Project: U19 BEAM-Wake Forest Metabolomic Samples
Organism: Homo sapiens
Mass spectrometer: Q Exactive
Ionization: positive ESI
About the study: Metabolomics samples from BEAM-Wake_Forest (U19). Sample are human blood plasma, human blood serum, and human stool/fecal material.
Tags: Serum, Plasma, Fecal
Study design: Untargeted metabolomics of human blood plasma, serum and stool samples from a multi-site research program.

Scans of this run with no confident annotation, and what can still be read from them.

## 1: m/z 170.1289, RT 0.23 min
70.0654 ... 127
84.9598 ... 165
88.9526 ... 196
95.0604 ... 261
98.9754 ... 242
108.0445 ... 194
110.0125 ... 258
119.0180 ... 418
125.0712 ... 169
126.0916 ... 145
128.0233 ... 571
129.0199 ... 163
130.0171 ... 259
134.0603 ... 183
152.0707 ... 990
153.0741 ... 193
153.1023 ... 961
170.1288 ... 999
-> Tentative composition C8H16N3O+. Some main peaks are unassigned, so the spectrum may be mixed.

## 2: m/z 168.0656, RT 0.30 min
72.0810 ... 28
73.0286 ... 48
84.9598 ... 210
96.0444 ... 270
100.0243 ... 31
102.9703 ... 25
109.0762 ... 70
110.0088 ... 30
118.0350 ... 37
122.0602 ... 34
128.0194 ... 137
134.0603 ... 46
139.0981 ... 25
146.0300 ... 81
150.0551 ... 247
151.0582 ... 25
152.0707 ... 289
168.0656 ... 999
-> Ion formula C8H10NO3+; adduct and structure open.

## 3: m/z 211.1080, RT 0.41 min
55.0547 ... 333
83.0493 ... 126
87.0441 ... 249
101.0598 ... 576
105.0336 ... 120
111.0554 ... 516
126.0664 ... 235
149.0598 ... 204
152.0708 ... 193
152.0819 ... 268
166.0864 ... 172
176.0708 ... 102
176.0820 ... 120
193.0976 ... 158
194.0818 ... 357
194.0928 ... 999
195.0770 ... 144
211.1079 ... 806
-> Tentative composition C10H15N2O3+.
Assigned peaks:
m/z 211.1079 precursor
m/z 195.0770 C9H11N2O3+
m/z 194.0818 C10H12NO3+
m/z 193.0976 C10H13N2O2+
m/z 176.0708 C10H10NO2+
m/z 166.0864 C9H12NO2+
m/z 152.0708 C8H10NO2+
m/z 149.0598 C9H9O2+
m/z 111.0554 C5H7N2O+
m/z 105.0336 C7H5O+
m/z 101.0598 C5H9O2+
m/z 87.0441 C4H7O2+
m/z 83.0493 C5H7O+
m/z 55.0547 C4H7+

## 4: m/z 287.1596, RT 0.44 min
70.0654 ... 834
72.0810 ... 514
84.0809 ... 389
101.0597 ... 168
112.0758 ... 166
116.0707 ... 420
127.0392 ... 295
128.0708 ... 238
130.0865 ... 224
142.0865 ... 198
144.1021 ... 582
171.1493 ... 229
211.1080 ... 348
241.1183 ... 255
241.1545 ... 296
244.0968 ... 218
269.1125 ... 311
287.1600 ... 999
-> Tentative composition C13H23N2O5+.
Assigned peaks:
m/z 287.1600 precursor
m/z 241.1545 C12H21N2O3+
m/z 241.1183 C11H17N2O4+
m/z 211.1080 C10H15N2O3+
m/z 171.1493 C9H19N2O+
m/z 144.1021 C7H14NO2+
m/z 142.0865 C7H12NO2+
m/z 130.0865 C6H12NO2+
m/z 128.0708 C6H10NO2+
m/z 127.0392 C6H7O3+
m/z 116.0707 C5H10NO2+
m/z 112.0758 C6H10NO+
m/z 101.0597 C5H9O2+
m/z 84.0809 C5H10N+
m/z 72.0810 C4H10N+
m/z 70.0654 C4H8N+

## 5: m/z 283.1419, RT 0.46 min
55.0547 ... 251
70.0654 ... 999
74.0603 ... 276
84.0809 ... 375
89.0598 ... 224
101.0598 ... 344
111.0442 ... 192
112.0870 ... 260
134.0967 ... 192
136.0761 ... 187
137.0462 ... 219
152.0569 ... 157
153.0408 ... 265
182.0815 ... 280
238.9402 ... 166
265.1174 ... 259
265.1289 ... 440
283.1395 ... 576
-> By mass alone: 137.0462 C5H5N4O+, 136.0761 C8H10NO+, 134.0967 C9H12N+, 112.0870 C5H10N3+, 111.0442 C6H7O2+, 101.0598 C5H9O2+, 89.0598 C4H9O2+, 84.0809 C5H10N+, 74.0603 C3H8NO+, 70.0654 C4H8N+, 55.0547 C4H7+. No formula scored well. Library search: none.

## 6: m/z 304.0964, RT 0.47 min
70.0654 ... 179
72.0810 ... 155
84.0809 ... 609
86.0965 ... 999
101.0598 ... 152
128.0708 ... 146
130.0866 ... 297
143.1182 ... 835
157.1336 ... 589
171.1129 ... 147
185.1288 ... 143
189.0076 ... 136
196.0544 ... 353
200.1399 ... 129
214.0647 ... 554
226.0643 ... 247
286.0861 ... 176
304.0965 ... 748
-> Neutral losses: H2O to 286.0861. Ranked ion formulas (unconfirmed): C11H18N3O5S+ (96% of fragment height). If right, neutral C11H17N3O5S, [M+H]+. Under C11H18N3O5S+: main product ions: 286.0861 C11H16N3O4S+, 226.0643 C9H12N3O2S+, 214.0647 C8H12N3O2S+, 200.1399 C9H18N3O2+, 196.0544 C8H10N3OS+, 185.1288 C9H17N2O2+, 171.1129 C8H15N2O2+, 157.1336 C8H17N2O+, 143.1182 C7H15N2O+, 130.0866 C6H12NO2+, 128.0708 C6H10NO2+, 101.0598 C5H9O2+, 86.0965 C5H12N+, 84.0809 C5H10N+, 72.0810 C4H10N+, 70.0654 C4H8N+. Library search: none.

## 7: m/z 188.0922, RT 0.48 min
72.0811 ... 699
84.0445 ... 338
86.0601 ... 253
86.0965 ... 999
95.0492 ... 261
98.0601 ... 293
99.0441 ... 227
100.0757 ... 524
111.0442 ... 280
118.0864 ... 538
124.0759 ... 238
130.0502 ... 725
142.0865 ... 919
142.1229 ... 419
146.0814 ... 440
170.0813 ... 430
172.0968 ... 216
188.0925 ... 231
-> Ion C8H14NO4+, likely [M+H]+ of C8H13NO4; structure open.
Assigned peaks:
m/z 188.0925 precursor
m/z 170.0813 C8H12NO3+
m/z 146.0814 C6H12NO3+
m/z 142.0865 C7H12NO2+
m/z 130.0502 C5H8NO3+
m/z 124.0759 C7H10NO+
m/z 118.0864 C5H12NO2+
m/z 111.0442 C6H7O2+
m/z 100.0757 C5H10NO+
m/z 99.0441 C5H7O2+
m/z 98.0601 C5H8NO+
m/z 95.0492 C6H7O+
m/z 86.0965 C5H12N+
m/z 86.0601 C4H8NO+
m/z 84.0445 C4H6NO+
m/z 72.0811 C4H10N+

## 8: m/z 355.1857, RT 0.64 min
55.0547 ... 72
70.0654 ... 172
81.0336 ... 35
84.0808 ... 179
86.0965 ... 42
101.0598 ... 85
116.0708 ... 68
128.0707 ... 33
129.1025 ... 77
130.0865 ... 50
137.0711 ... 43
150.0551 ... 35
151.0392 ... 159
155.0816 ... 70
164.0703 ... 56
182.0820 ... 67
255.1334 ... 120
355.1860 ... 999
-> Ranked ion formulas (unconfirmed): C17H27N2O6+ (97% of fragment height). If right, neutral C17H26N2O6, [M+H]+. Under C17H27N2O6+: assigned ions: 255.1334 C12H19N2O4+, 182.0820 C9H12NO3+, 164.0703 C9H10NO2+, 155.0816 C7H11N2O2+, 151.0392 C8H7O3+, 150.0551 C8H8NO2+, 137.0711 C7H9N2O+, 130.0865 C6H12NO2+, 129.1025 C6H13N2O+, 128.0707 C6H10NO2+, 116.0708 C5H10NO2+, 101.0598 C5H9O2+, 86.0965 C5H12N+, 84.0808 C5H10N+, 81.0336 C5H5O+, 70.0654 C4H8N+, 55.0547 C4H7+. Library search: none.

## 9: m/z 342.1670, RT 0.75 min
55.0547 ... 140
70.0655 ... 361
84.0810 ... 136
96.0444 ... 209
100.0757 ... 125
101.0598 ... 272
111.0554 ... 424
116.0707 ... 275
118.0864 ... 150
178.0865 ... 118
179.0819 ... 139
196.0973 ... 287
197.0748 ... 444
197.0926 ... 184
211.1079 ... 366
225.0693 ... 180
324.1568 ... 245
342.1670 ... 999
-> Tentative composition C15H24N3O6+.
Assigned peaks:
m/z 342.1670 precursor
m/z 324.1568 C15H22N3O5+
m/z 211.1079 C10H15N2O3+
m/z 197.0926 C9H13N2O3+
m/z 196.0973 C10H14NO3+
m/z 179.0819 C9H11N2O2+
m/z 178.0865 C10H12NO2+
m/z 118.0864 C5H12NO2+
m/z 116.0707 C5H10NO2+
m/z 111.0554 C5H7N2O+
m/z 101.0598 C5H9O2+
m/z 100.0757 C5H10NO+
m/z 96.0444 C5H6NO+
m/z 84.0810 C5H10N+
m/z 70.0655 C4H8N+
m/z 55.0547 C4H7+

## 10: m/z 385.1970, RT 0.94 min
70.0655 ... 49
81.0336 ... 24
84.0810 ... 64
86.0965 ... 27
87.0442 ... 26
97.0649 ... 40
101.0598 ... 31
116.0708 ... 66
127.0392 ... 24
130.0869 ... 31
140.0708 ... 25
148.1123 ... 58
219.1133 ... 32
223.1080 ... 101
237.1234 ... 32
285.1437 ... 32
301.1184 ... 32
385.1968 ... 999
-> Ranked ion formulas (unconfirmed): C18H29N2O7+ (91% of fragment height). Under C18H29N2O7+: main product ions: 301.1184 C16H17N2O4+, 237.1234 C12H17N2O3+, 223.1080 C11H15N2O3+, 219.1133 C12H15N2O2+, 148.1123 C10H14N+, 140.0708 C7H10NO2+, 130.0869 C6H12NO2+, 127.0392 C6H7O3+, 116.0708 C5H10NO2+, 101.0598 C5H9O2+, 97.0649 C6H9O+, 87.0442 C4H7O2+, 86.0965 C5H12N+, 84.0810 C5H10N+, 81.0336 C5H5O+, 70.0655 C4H8N+. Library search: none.

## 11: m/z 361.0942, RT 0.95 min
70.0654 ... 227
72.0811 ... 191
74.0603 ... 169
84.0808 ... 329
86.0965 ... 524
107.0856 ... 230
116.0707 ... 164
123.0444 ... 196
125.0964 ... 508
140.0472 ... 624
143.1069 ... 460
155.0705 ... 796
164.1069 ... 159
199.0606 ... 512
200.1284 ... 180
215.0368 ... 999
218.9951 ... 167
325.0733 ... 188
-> Neutral losses: 2 H2O to 325.0733, C6H10O4 to 215.0368. By mass alone: 164.1069 C10H14NO+, 155.0705 C8H11O3+, 143.1069 C8H15O2+, 125.0964 C8H13O+, 123.0444 C7H7O2+, 116.0707 C5H10NO2+, 107.0856 C8H11+, 86.0965 C5H12N+, 84.0808 C5H10N+, 74.0603 C3H8NO+, 72.0811 C4H10N+, 70.0654 C4H8N+. Ranked ion formulas (unconfirmed): C14H18N4NaO4S+ (100% of fragment height). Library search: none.

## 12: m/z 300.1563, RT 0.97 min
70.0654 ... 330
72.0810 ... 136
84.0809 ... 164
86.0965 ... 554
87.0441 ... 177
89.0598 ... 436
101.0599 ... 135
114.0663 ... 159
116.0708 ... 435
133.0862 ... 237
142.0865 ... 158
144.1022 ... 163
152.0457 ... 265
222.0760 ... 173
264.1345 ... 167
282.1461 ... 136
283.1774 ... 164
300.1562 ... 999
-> Tentative composition C13H22N3O5+. This scan alone may not settle the call.
Assigned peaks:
m/z 300.1562 precursor
m/z 282.1461 C13H20N3O4+
m/z 264.1345 C13H18N3O3+
m/z 222.0760 C11H12NO4+
m/z 152.0457 C6H6N3O2+
m/z 144.1022 C7H14NO2+
m/z 142.0865 C7H12NO2+
m/z 133.0862 C6H13O3+
m/z 116.0708 C5H10NO2+
m/z 114.0663 C4H8N3O+
m/z 101.0599 C5H9O2+
m/z 89.0598 C4H9O2+
m/z 87.0441 C4H7O2+
m/z 86.0965 C5H12N+
m/z 84.0809 C5H10N+
m/z 72.0810 C4H10N+
m/z 70.0654 C4H8N+

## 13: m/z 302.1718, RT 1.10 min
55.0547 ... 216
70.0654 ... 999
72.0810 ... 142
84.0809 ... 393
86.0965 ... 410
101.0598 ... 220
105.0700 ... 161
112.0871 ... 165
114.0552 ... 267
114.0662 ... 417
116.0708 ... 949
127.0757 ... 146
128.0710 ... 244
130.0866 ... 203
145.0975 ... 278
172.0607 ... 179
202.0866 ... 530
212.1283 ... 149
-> By mass alone: 172.0607 C7H10NO4+, 145.0975 C6H13N2O2+, 130.0866 C6H12NO2+, 128.0710 C6H10NO2+, 127.0757 C7H11O2+, 116.0708 C5H10NO2+, 114.0662 C4H8N3O+, 114.0552 C5H8NO2+, 112.0871 C5H10N3+, 105.0700 C8H9+, 101.0598 C5H9O2+, 86.0965 C5H12N+, 84.0809 C5H10N+, 72.0810 C4H10N+, 70.0654 C4H8N+, 55.0547 C4H7+. Ranked ion formulas (unconfirmed): C13H24N3O5+ (100% of fragment height). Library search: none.

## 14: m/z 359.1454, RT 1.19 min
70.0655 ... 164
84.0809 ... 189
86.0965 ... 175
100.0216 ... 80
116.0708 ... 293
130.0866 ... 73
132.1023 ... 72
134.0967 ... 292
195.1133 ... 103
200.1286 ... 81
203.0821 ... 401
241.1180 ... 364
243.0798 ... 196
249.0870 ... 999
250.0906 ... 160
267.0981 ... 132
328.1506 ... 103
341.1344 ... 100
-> Ion C15H23N2O8+, likely [M+H]+ of C15H22N2O8; structure open.
Assigned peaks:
m/z 341.1344 C15H21N2O7+
m/z 267.0981 C12H15N2O5+
m/z 249.0870 C12H13N2O4+
m/z 241.1180 C11H17N2O4+
m/z 200.1286 C10H18NO3+
m/z 195.1133 C10H15N2O2+
m/z 134.0967 C9H12N+
m/z 132.1023 C6H14NO2+
m/z 130.0866 C6H12NO2+
m/z 116.0708 C5H10NO2+
m/z 86.0965 C5H12N+
m/z 84.0809 C5H10N+
m/z 70.0655 C4H8N+

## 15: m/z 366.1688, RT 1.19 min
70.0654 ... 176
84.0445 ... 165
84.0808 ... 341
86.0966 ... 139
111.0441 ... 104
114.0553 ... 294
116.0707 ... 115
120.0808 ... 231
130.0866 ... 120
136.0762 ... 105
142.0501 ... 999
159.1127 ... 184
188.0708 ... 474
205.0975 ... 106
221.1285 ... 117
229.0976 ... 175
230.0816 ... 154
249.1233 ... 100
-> By mass alone: 159.1127 C7H15N2O2+, 142.0501 C6H8NO3+, 136.0762 C8H10NO+, 130.0866 C6H12NO2+, 120.0808 C8H10N+, 116.0707 C5H10NO2+, 114.0553 C5H8NO2+, 111.0441 C6H7O2+, 86.0966 C5H12N+, 84.0808 C5H10N+, 84.0445 C4H6NO+, 70.0654 C4H8N+. Ranked ion formulas (unconfirmed): C14H28N3O6S+ (95% of fragment height). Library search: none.

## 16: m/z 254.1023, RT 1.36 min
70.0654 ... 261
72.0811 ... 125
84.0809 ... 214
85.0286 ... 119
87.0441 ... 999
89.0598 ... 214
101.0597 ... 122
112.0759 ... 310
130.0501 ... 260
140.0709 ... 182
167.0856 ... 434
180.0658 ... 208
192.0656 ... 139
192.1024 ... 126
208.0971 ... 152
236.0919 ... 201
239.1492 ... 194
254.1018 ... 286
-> Ion C12H16NO5+, likely [M+H]+ of C12H15NO5; structure open.
Assigned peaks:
m/z 254.1018 precursor
m/z 236.0919 C12H14NO4+
m/z 208.0971 C11H14NO3+
m/z 192.1024 C11H14NO2+
m/z 192.0656 C10H10NO3+
m/z 180.0658 C9H10NO3+
m/z 140.0709 C7H10NO2+
m/z 130.0501 C5H8NO3+
m/z 112.0759 C6H10NO+
m/z 101.0597 C5H9O2+
m/z 89.0598 C4H9O2+
m/z 87.0441 C4H7O2+
m/z 85.0286 C4H5O2+
m/z 84.0809 C5H10N+
m/z 72.0811 C4H10N+
m/z 70.0654 C4H8N+

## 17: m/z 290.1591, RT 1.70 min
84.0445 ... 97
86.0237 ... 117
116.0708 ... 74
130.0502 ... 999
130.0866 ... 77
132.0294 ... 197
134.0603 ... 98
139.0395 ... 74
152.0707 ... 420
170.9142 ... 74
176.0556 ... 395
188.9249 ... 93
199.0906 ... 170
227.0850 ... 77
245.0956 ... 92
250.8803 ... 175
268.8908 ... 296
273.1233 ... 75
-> Tentative composition C13H24NO6+.
Assigned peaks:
m/z 176.0556 C6H10NO5+
m/z 152.0707 C8H10NO2+
m/z 139.0395 C7H7O3+
m/z 134.0603 C8H8NO+
m/z 132.0294 C4H6NO4+
m/z 130.0866 C6H12NO2+
m/z 130.0502 C5H8NO3+
m/z 116.0708 C5H10NO2+
m/z 86.0237 C3H4NO2+
m/z 84.0445 C4H6NO+

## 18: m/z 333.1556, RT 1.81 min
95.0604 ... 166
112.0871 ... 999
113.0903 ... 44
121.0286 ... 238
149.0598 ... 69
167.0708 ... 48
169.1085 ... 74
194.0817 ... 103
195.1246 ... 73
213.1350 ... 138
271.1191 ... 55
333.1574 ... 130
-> Tentatively CC(O)C(NC(=O)c1ccccc1O)C(=O)NCCc1cnc[nH]1 (C16H20N4O4, [M+H]+).
Assigned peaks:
m/z 333.1574 precursor
m/z 271.1191 C14H15N4O2+
m/z 213.1350 C9H17N4O2+
m/z 195.1246 C9H15N4O+
m/z 194.0817 C10H12NO3+
m/z 169.1085 C7H13N4O+
m/z 167.0708 C9H11O3+
m/z 149.0598 C9H9O2+
m/z 121.0286 C7H5O2+
m/z 112.0871 C5H10N3+
m/z 95.0604 C5H7N2+
Ranked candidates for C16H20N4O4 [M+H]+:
0.53 CC(O)C(NC(=O)c1ccccc1O)C(=O)NCCc1cnc[nH]1
0.47 other

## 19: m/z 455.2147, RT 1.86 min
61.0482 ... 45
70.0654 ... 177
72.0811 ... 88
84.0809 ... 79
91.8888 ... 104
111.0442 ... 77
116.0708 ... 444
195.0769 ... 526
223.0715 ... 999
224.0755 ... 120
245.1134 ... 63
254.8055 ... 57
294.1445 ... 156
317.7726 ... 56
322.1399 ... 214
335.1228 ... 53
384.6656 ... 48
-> By mass alone: 116.0708 C5H10NO2+, 111.0442 C6H7O2+, 84.0809 C5H10N+, 72.0811 C4H10N+, 70.0654 C4H8N+. No formula scored well. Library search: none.

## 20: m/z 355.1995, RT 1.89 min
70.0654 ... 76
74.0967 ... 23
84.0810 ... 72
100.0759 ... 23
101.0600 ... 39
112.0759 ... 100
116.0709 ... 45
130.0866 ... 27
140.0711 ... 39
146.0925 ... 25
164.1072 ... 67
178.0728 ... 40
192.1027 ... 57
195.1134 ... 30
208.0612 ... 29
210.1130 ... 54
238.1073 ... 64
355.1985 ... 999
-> By mass alone: 164.1072 C10H14NO+, 146.0925 C5H12N3O2+, 140.0711 C7H10NO2+, 130.0866 C6H12NO2+, 116.0709 C5H10NO2+, 112.0759 C6H10NO+, 101.0600 C5H9O2+, 100.0759 C5H10NO+, 84.0810 C5H10N+, 74.0967 C4H12N+, 70.0654 C4H8N+. Ranked ion formulas (unconfirmed): C14H32N2O6P+ (91% of fragment height); C19H28N2NaO3+ (91% of fragment height). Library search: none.

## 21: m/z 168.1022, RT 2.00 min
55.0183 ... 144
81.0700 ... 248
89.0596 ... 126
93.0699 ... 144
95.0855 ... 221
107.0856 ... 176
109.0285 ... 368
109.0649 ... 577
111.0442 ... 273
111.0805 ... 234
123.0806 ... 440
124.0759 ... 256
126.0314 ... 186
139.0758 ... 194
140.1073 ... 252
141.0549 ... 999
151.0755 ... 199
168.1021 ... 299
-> Ion formula C9H14NO2+; adduct and structure open.
Assigned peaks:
m/z 168.1021 precursor
m/z 151.0755 C9H11O2+
m/z 140.1073 C8H14NO+
m/z 139.0758 C8H11O2+
m/z 124.0759 C7H10NO+
m/z 123.0806 C8H11O+
m/z 111.0805 C7H11O+
m/z 111.0442 C6H7O2+
m/z 109.0649 C7H9O+
m/z 109.0285 C6H5O2+
m/z 107.0856 C8H11+
m/z 95.0855 C7H11+
m/z 93.0699 C7H9+
m/z 81.0700 C6H9+
m/z 55.0183 C3H3O+
Ranked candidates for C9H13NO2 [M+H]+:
0.28 Azaspirodecanedione, O=C1CC2(CCCC2)CC(=O)N1
0.72 other

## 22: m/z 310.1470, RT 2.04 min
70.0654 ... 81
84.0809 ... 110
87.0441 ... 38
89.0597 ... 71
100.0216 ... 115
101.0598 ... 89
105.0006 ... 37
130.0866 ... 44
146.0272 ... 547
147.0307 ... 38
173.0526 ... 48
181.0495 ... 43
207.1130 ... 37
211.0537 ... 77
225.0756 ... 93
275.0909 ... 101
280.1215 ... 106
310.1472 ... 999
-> By mass alone: 130.0866 C6H12NO2+, 101.0598 C5H9O2+, 89.0597 C4H9O2+, 87.0441 C4H7O2+, 84.0809 C5H10N+, 70.0654 C4H8N+. Ranked ion formulas (unconfirmed): C16H24NO3S+ (62% of fragment height). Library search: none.

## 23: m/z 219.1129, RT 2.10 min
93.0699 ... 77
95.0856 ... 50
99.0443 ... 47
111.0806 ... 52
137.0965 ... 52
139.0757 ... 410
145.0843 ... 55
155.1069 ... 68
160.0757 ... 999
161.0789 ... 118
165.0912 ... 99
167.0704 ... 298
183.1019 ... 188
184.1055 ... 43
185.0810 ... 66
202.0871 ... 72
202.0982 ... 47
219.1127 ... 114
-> Tentatively N-Acetylserotonin, CC(=O)NCCc1c[nH]c2ccc(O)cc12 or a related isomer (C12H14N2O2, [M+H]+).
Assigned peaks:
m/z 219.1127 precursor
m/z 202.0871 C12H12NO2+
m/z 165.0912 C10H13O2+
m/z 160.0757 C10H10NO+
m/z 139.0757 C8H11O2+
m/z 137.0965 C9H13O+
m/z 111.0806 C7H11O+
m/z 99.0443 C5H7O2+
m/z 95.0856 C7H11+
m/z 93.0699 C7H9+
Ranked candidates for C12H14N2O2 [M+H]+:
0.13 N-Acetylserotonin, CC(=O)NCCc1c[nH]c2ccc(O)cc12
0.87 other

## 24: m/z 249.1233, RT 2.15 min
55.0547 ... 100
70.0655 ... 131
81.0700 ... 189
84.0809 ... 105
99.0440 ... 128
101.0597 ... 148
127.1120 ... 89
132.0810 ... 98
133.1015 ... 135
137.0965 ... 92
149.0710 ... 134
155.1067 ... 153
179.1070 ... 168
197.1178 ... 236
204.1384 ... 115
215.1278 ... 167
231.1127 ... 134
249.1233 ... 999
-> Tentative composition C13H17N2O3+.
Assigned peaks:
m/z 249.1233 precursor
m/z 231.1127 C13H15N2O2+
m/z 179.1070 C11H15O2+
m/z 155.1067 C9H15O2+
m/z 149.0710 C8H9N2O+
m/z 137.0965 C9H13O+
m/z 133.1015 C10H13+
m/z 132.0810 C9H10N+
m/z 101.0597 C5H9O2+
m/z 99.0440 C5H7O2+
m/z 84.0809 C5H10N+
m/z 81.0700 C6H9+
m/z 70.0655 C4H8N+
m/z 55.0547 C4H7+

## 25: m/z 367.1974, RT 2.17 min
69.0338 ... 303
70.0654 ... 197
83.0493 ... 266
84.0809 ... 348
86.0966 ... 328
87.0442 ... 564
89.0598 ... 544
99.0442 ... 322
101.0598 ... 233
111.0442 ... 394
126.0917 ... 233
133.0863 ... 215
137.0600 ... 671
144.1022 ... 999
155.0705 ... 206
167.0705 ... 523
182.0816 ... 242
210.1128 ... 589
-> Tentative composition C17H27N4O5+. This ion alone may not settle the call.
Assigned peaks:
m/z 210.1128 C11H16NO3+
m/z 182.0816 C9H12NO3+
m/z 167.0705 C9H11O3+
m/z 155.0705 C8H11O3+
m/z 144.1022 C7H14NO2+
m/z 137.0600 C8H9O2+
m/z 126.0917 C7H12NO+
m/z 111.0442 C6H7O2+
m/z 101.0598 C5H9O2+
m/z 99.0442 C5H7O2+
m/z 87.0442 C4H7O2+
m/z 86.0966 C5H12N+
m/z 84.0809 C5H10N+
m/z 83.0493 C5H7O+
m/z 70.0654 C4H8N+
m/z 69.0338 C4H5O+
